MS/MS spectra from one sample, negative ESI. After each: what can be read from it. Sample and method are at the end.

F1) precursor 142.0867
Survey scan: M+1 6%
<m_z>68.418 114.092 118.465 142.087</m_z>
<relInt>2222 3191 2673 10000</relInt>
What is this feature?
Ion formula C7H12NO2-; adduct and structure open. Possibly formed in the source. RT 30 s. CE 57.

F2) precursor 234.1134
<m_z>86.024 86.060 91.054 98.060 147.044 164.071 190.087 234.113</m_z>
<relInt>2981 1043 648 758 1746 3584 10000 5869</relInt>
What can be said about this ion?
[M-H]- of C13H17NO3, probably Phe-C4:0, CCCC(=O)NC(Cc1ccccc1)C(=O)O. Class: Carboxylic acids and derivatives. The spectrum may be mixed. RT 31 s. CE 57.
Assigned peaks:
86.024 C3H4NO2-
86.060 C4H8NO- from *NC(=O)CCC
91.054 C7H7- from *Cc1ccccc1
98.060 C5H8NO-
147.044 C9H7O2- from *C(Cc1ccccc1)C(=O)O
164.071 C9H10NO2- from *NC(Cc1ccccc1)C(=O)O
190.087 C11H12NO2- (C2H4O lost)
234.113 C13H16NO3- (precursor)
Candidates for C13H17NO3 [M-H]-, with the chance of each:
Phe-C4:0, CCCC(=O)NC(Cc1ccccc1)C(=O)O 0.76
2-(2-methylpropanoylamino)-3-phenylpropanoic acid, CC(C)C(=O)NC(Cc1ccccc1)C(=O)O 0.10
other 0.14

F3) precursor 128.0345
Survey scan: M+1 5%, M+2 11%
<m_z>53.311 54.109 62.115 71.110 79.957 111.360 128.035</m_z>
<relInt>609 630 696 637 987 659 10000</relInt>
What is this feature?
Ion formula probably C5H6NO3-. Another ion of the same compound would help confirm this. RT 31 s. CE 57.

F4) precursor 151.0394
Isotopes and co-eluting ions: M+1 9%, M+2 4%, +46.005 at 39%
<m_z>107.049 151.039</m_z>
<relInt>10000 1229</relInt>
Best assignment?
Likely formula C8H8O3 ([M-H]-, ion C8H7O3-). Class: Benzene and substituted derivatives. RT 31 s. CE 57.
Assigned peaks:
107.049 C7H7O- (CO2 lost)
151.039 C8H7O3- (precursor)
Candidates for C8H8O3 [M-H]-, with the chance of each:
4-hydroxy-3-methylbenzoic acid, Cc1cc(C(=O)O)ccc1O 0.28
3-Methylsalicylic acid, Cc1cccc(C(=O)O)c1O 0.06
2-Hydroxyphenylacetic acid, O=C(O)Cc1ccccc1O 0.06
6-Methylsalicylic acid, Cc1cccc(O)c1C(=O)O 0.05
5-Methylsalicylic acid, Cc1ccc(O)c(C(=O)O)c1 0.05
other 0.50

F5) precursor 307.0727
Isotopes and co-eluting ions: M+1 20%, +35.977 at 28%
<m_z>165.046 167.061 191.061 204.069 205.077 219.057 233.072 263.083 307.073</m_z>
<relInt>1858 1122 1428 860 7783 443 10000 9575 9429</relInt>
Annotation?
[M-H]- of C17H12N2O4, probably Flazin, O=C(O)c1cc2c([nH]c3ccccc32)c(-c2ccc(CO)o2)n1. RT 32 s. CE 57.
Assigned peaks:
167.061 C11H7N2-
191.061 C13H7N2-
205.077 C14H9N2-
233.072 C15H9N2O- (C2H2O3 lost)
263.083 C16H11N2O2- (CO2 lost)
307.073 C17H11N2O4- (precursor)
Candidates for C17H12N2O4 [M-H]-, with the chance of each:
Flazin, O=C(O)c1cc2c([nH]c3ccccc32)c(-c2ccc(CO)o2)n1 0.75
other 0.25

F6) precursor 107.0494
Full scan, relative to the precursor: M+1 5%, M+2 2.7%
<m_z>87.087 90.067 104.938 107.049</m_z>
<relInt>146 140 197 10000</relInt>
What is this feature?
Ion formula probably C7H7O-. Possibly formed in the source. RT 32 s. CE 57.

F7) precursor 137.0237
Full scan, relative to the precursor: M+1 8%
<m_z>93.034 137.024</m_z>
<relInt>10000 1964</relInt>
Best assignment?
Tentatively Salicylic acid, O=C(O)c1ccccc1O (C7H6O3, [M-H]-). RT 32 s. CE 57.
Assigned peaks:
93.034 C6H5O- (CO2 lost)
137.024 C7H5O3- (precursor)
Candidates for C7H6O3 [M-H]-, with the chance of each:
Salicylic acid, O=C(O)c1ccccc1O 0.54
4-Hydroxybenzoic acid, O=C(O)c1ccc(O)cc1 0.13
5-oxocyclohexa-1,3-diene-1-carboxylic acid, O=C1C=CC=C(C(=O)O)C1 0.04
other 0.29

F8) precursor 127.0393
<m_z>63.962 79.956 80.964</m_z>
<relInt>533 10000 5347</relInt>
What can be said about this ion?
Likely inorganic or metal-containing ion. The spectrum may be mixed. RT 32 s. CE 57.

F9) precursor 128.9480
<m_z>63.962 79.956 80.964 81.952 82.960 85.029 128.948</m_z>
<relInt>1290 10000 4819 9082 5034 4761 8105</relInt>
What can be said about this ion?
Likely inorganic or metal-containing ion. The spectrum may be mixed. RT 32 s. CE 57.

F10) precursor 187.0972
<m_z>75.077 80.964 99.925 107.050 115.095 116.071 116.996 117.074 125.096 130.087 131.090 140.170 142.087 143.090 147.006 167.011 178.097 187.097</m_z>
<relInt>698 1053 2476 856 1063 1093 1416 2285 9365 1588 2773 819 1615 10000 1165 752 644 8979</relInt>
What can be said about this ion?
Ion formula C9H15O4-; adduct and structure open. Much of the strong signal is not assigned to this ion. The spectrum may be mixed. RT 33 s. CE 57.

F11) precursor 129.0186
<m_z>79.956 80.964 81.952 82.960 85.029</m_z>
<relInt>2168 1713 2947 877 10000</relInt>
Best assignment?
Likely formula C5H6O4 ([M-H]-, ion C5H5O4-). The spectrum may be mixed. RT 33 s. CE 57.
Assigned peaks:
85.029 C4H5O2- (CO2 lost)
Candidates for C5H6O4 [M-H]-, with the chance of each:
Citraconic acid, CC(=CC(=O)O)C(=O)O 0.11
Itaconic acid, C=C(CC(=O)O)C(=O)O 0.07
2-(4-oxooxetan-2-yl)acetic acid, O=C(O)CC1CC(=O)O1 0.05
3-acetyloxirane-2-carboxylic acid, CC(=O)C1OC1C(=O)O 0.03
other 0.74

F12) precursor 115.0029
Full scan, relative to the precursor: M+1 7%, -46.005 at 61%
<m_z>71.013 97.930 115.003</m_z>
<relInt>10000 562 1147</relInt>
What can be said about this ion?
Ion formula C4H3O4-; adduct and structure open. This scan alone may not settle the call. RT 33 s. CE 57.
Assigned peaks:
71.013 C3H3O2- (CO2 lost)
115.003 C4H3O4- (precursor)

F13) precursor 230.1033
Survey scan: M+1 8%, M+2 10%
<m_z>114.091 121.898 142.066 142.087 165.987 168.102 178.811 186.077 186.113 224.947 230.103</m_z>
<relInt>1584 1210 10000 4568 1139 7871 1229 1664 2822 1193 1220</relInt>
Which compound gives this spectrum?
Likely formula C10H17NO5 ([M-H]-, ion C10H16NO5-). Class: Carboxylic acids and derivatives. RT 34 s. CE 57.
Assigned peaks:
114.091 C6H12NO-
142.087 C7H12NO2- (C3H4O3 lost)
168.102 C9H14NO2- (CH2O3 lost)
186.077 C8H12NO4- (C2H4O lost)
186.113 C9H16NO3- (CO2 lost)
230.103 C10H16NO5- (precursor)

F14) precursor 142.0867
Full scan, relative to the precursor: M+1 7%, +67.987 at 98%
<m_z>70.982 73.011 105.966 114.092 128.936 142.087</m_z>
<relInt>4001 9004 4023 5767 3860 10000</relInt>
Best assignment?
Ion formula probably C7H12NO2-. Possibly formed in the source. RT 35 s. CE 57.

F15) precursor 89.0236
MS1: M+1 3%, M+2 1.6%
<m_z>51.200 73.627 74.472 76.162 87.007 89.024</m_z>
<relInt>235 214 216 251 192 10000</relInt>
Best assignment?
Ion formula C3H5O3-; adduct and structure open. This scan alone may not settle the call. RT 35 s. CE 57.

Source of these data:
Mass spectrometer: Thermo Q Exactive HF hybrid Orbitrap
Sample: material: bacterial growth medium; medium: Brain Heart Infusion; dose: 20 µM; run type: medium control; treatment: Quetiapinefumarate
Title: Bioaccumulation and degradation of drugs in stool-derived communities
